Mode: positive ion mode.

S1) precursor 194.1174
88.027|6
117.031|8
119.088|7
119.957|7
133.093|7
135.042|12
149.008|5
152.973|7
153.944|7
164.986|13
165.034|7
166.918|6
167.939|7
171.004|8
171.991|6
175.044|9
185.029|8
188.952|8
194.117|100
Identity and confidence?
Tentative composition C11H16NO2+. This scan alone may not settle the call. RT = 3.0 min

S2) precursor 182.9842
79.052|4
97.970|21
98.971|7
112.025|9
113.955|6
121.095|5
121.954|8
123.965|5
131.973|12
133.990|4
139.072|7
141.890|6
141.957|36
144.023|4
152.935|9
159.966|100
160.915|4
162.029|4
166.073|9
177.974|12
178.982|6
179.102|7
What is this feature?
Likely inorganic or metal-containing ion. This scan alone may not settle the call. (p = 0.78). RT = 3.1 min

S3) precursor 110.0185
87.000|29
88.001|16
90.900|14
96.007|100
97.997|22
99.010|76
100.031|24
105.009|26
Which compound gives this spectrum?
Reads as magnesium adduct ion (MgC2H7O2Na+). This scan alone may not settle the call. (p = 0.80). RT = 3.1 min

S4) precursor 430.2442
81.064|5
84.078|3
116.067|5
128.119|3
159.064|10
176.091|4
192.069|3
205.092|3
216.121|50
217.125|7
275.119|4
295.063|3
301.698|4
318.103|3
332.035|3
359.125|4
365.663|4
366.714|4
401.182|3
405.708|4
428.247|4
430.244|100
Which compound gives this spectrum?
Tentatively COC(=O)CCC(=O)OCCN1C(C)(C)CC(OC(=O)CCC(=O)OC)CC1(C)C (C21H35NO8, [M+H]+). This scan alone may not settle the call. (p = 0.62). RT = 3.1 min.
Ranked candidates for C21H35NO8 [M+H]+: COC(=O)CCC(=O)OCCN1C(C)(C)CC(OC(=O)CCC(=O)OC)CC1(C)C, p=0.62; something else, p=0.38

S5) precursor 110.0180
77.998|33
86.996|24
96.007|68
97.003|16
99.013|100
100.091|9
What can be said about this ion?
Reads as magnesium adduct ion (MgC2H7O2Na+). This scan alone may not settle the call. (p = 0.79). RT = 3.3 min

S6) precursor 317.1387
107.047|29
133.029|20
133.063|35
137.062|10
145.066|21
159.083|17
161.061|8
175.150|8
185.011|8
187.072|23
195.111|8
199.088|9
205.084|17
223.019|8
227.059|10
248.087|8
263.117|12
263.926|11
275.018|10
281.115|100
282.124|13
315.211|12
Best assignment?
Tentative composition C18H21O5+. (p = 0.90). RT = 3.3 min

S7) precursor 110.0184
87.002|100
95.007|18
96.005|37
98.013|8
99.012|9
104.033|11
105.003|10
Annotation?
Reads as magnesium adduct ion (MgC2H7O2Na+). (p = 0.81). RT = 3.4 min

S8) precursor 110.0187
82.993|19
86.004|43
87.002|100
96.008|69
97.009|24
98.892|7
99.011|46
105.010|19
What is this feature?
Reads as magnesium adduct ion (MgC2H7O2Na+). (p = 0.81). RT = 3.4 min

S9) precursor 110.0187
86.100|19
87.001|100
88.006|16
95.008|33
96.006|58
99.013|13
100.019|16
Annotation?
Reads as magnesium adduct ion (MgC2H7O2Na+). This scan alone may not settle the call. (p = 0.80). RT = 3.5 min

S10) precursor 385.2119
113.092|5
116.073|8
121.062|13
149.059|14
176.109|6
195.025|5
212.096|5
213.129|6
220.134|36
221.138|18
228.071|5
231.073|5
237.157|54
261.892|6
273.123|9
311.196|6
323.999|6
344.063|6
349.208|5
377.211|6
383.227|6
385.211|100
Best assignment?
Tentative composition C22H29N2O4+. This scan alone may not settle the call. (p = 0.84). RT = 3.5 min

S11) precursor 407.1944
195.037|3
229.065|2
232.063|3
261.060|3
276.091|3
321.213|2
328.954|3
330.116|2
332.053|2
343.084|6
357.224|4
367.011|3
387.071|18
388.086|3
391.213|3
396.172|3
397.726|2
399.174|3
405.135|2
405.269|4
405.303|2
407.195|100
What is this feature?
Tentative composition C22H28N2NaO4+. Another ion of the same compound would help confirm this. RT = 3.5 min

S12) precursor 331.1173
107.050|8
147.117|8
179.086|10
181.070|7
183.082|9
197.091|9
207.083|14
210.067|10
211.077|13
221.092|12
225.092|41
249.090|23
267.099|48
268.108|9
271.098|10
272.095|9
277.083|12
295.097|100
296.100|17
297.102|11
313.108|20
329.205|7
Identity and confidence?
Peaks explained: 295.097 C18H15O4+, 267.099 C17H15O3+. Likely formula C18H18O6 ([M+H]+, ion C18H19O6+). (p = 0.84). RT = 3.5 min.
Ranked candidates for C18H18O6 [M+H]+: O=C(O)CCc1ccc(O)c(-c2cc(CCC(=O)O)ccc2O)c1, p=0.25; O=C(O)CCc1ccc(Oc2cc(CCC(=O)O)ccc2O)cc1, p=0.08; something else, p=0.67

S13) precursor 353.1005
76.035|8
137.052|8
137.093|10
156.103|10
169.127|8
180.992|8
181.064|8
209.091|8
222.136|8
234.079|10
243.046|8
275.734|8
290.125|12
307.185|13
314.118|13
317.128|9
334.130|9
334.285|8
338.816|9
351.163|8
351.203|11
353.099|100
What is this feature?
Tentative composition C18H18NaO6+. Another ion of the same compound would help confirm this. RT = 3.5 min

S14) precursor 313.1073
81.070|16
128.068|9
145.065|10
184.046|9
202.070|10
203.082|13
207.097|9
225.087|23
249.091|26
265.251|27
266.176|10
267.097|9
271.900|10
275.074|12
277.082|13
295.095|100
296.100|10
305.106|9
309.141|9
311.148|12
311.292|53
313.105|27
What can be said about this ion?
Peaks explained: 295.095 C18H15O4+, 249.091 C17H13O2+, 81.070 C6H9+. Tentative composition C18H17O5+. RT = 3.5 min

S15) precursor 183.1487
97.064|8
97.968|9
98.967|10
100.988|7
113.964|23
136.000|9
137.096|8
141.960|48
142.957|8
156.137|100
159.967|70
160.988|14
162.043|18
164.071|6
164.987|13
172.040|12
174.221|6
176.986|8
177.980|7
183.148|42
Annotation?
Assigned ions: 156.137 C9H18NO+, 97.064 C6H9O+. Likely formula C10H18N2O ([M+H]+, ion C10H19N2O+). Some main peaks are unassigned, so the spectrum may be mixed. RT = 3.6 min

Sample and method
Organism or sample type: Mus musculus
Instrument: maXis
Preparation in this study: Extracts of mouse samples analysed by LC-MS on a maXis qTOF; extraction solvent blanks included.
Study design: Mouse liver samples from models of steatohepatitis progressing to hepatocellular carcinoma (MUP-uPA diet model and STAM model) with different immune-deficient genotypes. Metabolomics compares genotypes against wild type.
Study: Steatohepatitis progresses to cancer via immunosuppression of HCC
